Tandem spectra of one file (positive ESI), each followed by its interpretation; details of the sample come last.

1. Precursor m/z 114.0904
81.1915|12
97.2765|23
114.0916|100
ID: Composition C6H12NO+; not identified further. This scan alone may not settle the call. RT = 316 s

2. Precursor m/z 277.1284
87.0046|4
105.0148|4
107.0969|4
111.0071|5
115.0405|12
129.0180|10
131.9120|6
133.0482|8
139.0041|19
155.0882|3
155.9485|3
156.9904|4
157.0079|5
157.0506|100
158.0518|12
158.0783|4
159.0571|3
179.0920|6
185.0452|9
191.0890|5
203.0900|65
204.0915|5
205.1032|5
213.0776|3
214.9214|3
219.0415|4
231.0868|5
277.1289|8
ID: Tentatively Triethyl citrate, CCOC(=O)CC(O)(CC(=O)OCC)C(=O)OCC (C12H20O7, [M+H]+). This scan alone may not settle the call. RT = 237 s.
Ranked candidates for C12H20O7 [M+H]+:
- 0.58 Triethyl citrate, CCOC(=O)CC(O)(CC(=O)OCC)C(=O)OCC
- 0.42 something else
Peak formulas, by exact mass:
- 111.0071 = C5H3O3+
- 129.0180 = C5H5O4+
- 133.0482 = C5H9O4+
- 157.0506 = C7H9O4+
- 179.0920 = C7H15O5+ (C5H6O2 lost)
- 203.0900 = C9H15O5+ (C3H6O2 lost)
- 231.0868 = C10H15O6+ (C2H6O lost)
- 277.1289 = precursor

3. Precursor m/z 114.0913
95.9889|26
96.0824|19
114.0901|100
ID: Composition C6H12NO+; not identified further. This scan alone may not settle the call. RT = 334 s

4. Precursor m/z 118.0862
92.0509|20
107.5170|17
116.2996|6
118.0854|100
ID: Best ion formula, uncertain: C5H12NO2+. This scan alone may not settle the call. RT = 256 s

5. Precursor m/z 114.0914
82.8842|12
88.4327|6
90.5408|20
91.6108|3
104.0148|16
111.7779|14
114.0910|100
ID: Best ion formula, uncertain: C6H12NO+. This scan alone may not settle the call. RT = 337 s

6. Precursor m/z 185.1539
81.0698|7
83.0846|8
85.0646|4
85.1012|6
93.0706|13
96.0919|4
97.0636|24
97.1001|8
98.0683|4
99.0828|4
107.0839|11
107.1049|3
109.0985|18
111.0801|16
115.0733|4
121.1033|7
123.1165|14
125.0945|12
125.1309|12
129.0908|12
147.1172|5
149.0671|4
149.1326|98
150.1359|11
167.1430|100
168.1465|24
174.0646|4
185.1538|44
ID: [M+H]+ of C11H20O2; probably delta-Undecalactone, CCCCCCC1CCCC(=O)O1 or a near isomer. Likely class: Lactones. RT = 344 s.
Ranked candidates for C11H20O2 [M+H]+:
- 0.39 delta-Undecalactone, CCCCCCC1CCCC(=O)O1
- 0.07 CCCCCCC1(C)CCC(=O)O1
- 0.54 something else
Peak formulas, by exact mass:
- 81.0698 = C6H9+
- 83.0846 = C6H11+
- 85.0646 = C5H9O+
- 85.1012 = C6H13+
- 93.0706 = C7H9+ (C4H12O2 lost)
- 97.0636 = C6H9O+ (C5H12O lost)
- 97.1001 = C7H13+ (C4H8O2 lost)
- 111.0801 = C7H11O+ (C4H10O lost)
- 123.1165 = C9H15+ (C2H6O2 lost)
- 129.0908 = C7H13O2+ (C4H8 lost)
- 149.1326 = C11H17+ (2 H2O lost)
- 167.1430 = C11H19O+ (H2O lost)
- 185.1538 = precursor

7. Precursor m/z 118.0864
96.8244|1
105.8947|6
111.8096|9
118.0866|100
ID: Best ion formula, uncertain: C5H12NO2+. This scan alone may not settle the call. RT = 260 s

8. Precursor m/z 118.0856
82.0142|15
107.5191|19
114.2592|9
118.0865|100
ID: Best ion formula, uncertain: C5H12NO2+. This scan alone may not settle the call. RT = 266 s

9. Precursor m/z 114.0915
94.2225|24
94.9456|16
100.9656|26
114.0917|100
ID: Best ion formula, uncertain: C6H12NO+. This scan alone may not settle the call. RT = 318 s

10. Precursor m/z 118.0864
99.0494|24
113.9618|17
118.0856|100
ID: Best ion formula, uncertain: C5H12NO2+. This scan alone may not settle the call. RT = 265 s

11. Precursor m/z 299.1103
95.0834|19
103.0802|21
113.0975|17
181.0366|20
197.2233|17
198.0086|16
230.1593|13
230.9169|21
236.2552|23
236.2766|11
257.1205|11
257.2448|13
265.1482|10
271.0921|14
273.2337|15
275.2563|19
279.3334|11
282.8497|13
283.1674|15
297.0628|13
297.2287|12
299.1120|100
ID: Composition C12H20NaO7+; not identified further. This scan alone may not settle the call. Much of the strong signal is not assigned to this ion. RT = 235 s

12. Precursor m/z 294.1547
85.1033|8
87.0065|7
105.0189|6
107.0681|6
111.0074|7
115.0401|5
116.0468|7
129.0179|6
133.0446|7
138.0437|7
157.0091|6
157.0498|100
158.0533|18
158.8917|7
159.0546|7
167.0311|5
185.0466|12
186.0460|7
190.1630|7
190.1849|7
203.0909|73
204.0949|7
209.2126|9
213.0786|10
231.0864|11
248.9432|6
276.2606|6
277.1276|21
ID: Tentatively Triethyl citrate, CCOC(=O)CC(O)(CC(=O)OCC)C(=O)OCC or a related isomer (C12H20O7, [M+NH4]+). This ion alone may not settle the call. RT = 237 s.
Peak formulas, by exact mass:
- 87.0065 = C3H3O3+
- 105.0189 = C3H5O4+
- 111.0074 = C5H3O3+
- 115.0401 = C5H7O3+
- 129.0179 = C5H5O4+
- 157.0498 = C7H9O4+
- 203.0909 = C9H15O5+ (C3H9NO2 lost)
- 231.0864 = C10H15O6+ (C2H9NO lost)
- 277.1276 = C12H21O7+ (NH3 lost)

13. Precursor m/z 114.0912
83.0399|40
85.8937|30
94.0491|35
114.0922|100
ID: Best ion formula, uncertain: C6H12NO+. RT = 255 s

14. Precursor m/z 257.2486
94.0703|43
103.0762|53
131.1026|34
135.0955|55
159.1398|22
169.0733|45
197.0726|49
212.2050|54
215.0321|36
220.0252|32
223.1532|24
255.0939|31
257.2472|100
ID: Best ion formula, uncertain: C16H33O2+. This scan alone may not settle the call. Much of the strong signal is not assigned to this ion. RT = 250 s

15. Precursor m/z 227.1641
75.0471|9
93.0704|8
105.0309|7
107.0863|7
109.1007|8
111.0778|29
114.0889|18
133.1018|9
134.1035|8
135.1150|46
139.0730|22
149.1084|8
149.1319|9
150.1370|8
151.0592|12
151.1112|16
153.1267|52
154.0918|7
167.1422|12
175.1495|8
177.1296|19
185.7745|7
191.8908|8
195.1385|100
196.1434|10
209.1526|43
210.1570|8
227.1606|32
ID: Tentatively Methyl dihydrojasmonate, CCCCCC1C(=O)CCC1CC(=O)OC (C13H22O3, [M+H]+). This scan alone may not settle the call. RT = 320 s.
Ranked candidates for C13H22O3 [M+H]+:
- 0.52 Methyl dihydrojasmonate, CCCCCC1C(=O)CCC1CC(=O)OC
- 0.07 methyl 2-[2-(3-methylbutyl)-3-oxocyclopentyl]acetate, COC(=O)CC1CCC(=O)C1CCC(C)C
- 0.04 methyl 2-hexyl-3-oxocyclopentane-1-carboxylate, CCCCCCC1C(=O)CCC1C(=O)OC
- 0.37 something else
Peak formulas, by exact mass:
- 93.0704 = C7H9+
- 107.0863 = C8H11+
- 109.1007 = C8H13+
- 133.1018 = C10H13+ (C3H10O3 lost)
- 149.1319 = C11H17+ (C2H6O3 lost)
- 151.1112 = C10H15O+ (C3H8O2 lost)
- 153.1267 = C10H17O+ (C3H6O2 lost)
- 167.1422 = C11H19O+ (C2H4O2 lost)
- 195.1385 = C12H19O2+ (CH4O lost)
- 209.1526 = C13H21O2+ (H2O lost)

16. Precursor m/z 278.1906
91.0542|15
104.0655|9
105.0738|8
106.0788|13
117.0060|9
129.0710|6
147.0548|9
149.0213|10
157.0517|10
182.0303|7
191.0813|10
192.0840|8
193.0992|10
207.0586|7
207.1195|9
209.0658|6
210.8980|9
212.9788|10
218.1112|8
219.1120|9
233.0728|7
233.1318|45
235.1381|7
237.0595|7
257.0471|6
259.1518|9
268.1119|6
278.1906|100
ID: Composition C20H24N+; not identified further. RT = 254 s

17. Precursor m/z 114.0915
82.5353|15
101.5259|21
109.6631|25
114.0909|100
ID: Best ion formula, uncertain: C6H12NO+. This scan alone may not settle the call. RT = 251 s

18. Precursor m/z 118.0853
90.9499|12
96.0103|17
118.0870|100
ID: Best ion formula, uncertain: C5H12NO2+. RT = 263 s

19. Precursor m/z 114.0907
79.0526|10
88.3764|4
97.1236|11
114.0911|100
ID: Composition C6H12NO+; not identified further. This scan alone may not settle the call. RT = 319 s

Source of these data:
Study organism: Homo sapiens
MS platform: maXis
Sample: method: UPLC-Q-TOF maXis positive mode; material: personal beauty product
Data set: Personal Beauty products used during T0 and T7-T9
